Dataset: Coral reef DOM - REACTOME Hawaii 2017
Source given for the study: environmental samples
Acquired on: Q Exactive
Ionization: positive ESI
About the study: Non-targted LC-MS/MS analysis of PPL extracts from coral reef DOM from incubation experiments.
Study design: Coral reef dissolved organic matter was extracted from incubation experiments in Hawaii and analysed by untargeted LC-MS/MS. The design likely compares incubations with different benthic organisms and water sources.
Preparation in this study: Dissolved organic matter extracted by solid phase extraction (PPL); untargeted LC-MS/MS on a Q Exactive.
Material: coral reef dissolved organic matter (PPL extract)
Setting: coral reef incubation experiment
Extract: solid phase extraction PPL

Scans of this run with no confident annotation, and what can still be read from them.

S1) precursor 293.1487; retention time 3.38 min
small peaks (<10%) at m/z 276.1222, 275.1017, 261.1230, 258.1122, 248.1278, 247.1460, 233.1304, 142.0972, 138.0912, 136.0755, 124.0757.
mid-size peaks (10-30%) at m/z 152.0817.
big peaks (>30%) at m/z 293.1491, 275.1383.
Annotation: Fragments with one fitting formula: 142.0972 C6H12N3O+, 138.0912 C8H12NO+, 136.0755 C8H10NO+, 124.0757 C7H10NO+. No formula scored well. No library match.

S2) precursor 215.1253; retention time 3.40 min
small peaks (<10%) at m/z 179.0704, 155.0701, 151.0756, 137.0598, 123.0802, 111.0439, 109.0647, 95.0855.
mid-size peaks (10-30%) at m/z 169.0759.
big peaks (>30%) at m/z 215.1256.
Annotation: Fragments with one fitting formula: 155.0701 C8H11O3+. No formula scored well. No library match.

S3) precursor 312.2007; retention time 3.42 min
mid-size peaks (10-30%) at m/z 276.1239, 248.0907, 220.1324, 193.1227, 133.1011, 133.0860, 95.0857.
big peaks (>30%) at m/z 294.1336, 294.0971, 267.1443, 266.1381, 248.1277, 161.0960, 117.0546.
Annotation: Fragments with one fitting formula: 133.1011 C10H13+, 133.0860 C6H13O3+, 95.0857 C7H11+. Often a marker: 133.0860 (polyethylene glycol unit); isomers are possible. No formula scored well. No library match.

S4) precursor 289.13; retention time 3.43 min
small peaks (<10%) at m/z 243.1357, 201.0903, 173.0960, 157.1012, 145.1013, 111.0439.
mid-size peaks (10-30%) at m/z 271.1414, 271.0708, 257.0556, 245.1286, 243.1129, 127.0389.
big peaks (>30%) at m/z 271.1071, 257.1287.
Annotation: Fragments with one fitting formula: 157.1012 C12H13+, 145.1013 C11H13+, 127.0389 C6H7O3+, 111.0439 C6H7O2+. No formula scored well. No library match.

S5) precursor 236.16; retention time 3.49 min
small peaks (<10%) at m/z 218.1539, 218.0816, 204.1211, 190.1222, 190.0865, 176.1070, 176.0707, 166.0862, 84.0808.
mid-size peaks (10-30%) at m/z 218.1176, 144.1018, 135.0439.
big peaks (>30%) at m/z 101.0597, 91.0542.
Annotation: Fragments with one fitting formula: 144.1018 C7H14NO2+, 101.0597 C5H9O2+. No formula scored well. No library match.

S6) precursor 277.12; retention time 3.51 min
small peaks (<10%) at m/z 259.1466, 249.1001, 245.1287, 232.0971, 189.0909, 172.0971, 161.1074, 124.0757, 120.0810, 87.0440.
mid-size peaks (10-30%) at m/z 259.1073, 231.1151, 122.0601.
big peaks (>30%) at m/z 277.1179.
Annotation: Fragments with one fitting formula: 172.0971 C8H14NO3+, 161.1074 C10H13N2+, 124.0757 C7H10NO+, 122.0601 C7H8NO+, 120.0810 C8H10N+, 87.0440 C4H7O2+. No formula scored well. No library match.

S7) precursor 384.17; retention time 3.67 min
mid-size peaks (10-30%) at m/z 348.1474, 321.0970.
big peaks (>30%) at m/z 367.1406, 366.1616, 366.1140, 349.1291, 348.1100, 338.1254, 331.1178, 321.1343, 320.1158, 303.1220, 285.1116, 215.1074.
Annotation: No formula scored well. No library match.

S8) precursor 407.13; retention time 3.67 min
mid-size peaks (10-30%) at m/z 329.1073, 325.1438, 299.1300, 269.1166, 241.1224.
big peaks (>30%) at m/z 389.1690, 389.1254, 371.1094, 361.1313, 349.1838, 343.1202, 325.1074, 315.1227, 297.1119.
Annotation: No formula scored well. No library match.
